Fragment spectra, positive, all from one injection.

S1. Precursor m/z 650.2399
>25%:
339.1094 [C19H17NO5+•]	254.1193	650.2398 [C38H36NO9+ (precursor)]	284.0556 [C15H10NO5+]	338.1025 [C19H16NO5+]	324.0878	313.1440 [C19H21O4+]	105.0349	340.1143
5-25%:
322.1092	255.1239	298.0720 [C16H12NO5+]	310.1042 [C15H18O7+•]	325.0881	242.0496 [C6H12NO9+]	285.0600	296.0963 [C10H18NO9+]	297.0597 [C13H13O8+]
Annotation: Ion formula probably C38H36NO9+. A better scan would help confirm this. RT = 10.1 min

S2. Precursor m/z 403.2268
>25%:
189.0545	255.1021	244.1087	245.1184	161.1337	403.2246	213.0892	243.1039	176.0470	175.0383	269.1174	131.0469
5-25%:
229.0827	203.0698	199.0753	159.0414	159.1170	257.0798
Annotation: Small ions: 159.1170 C12H15+. Formula: undetermined. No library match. RT = 10.2 min

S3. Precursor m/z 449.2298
>25%:
403.1892 [C24H28NaO4+ (C2H6O lost)]	449.2299 [C26H34NaO5+ (precursor)]
5-25%:
404.1926
Annotation: Ion C26H34NaO5+, likely [M+Na]+ of C26H34O5; structure open. RT = 10.1 min

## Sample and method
Sample origin: Citrus sinensis
MS platform: maXis 4G
Preparation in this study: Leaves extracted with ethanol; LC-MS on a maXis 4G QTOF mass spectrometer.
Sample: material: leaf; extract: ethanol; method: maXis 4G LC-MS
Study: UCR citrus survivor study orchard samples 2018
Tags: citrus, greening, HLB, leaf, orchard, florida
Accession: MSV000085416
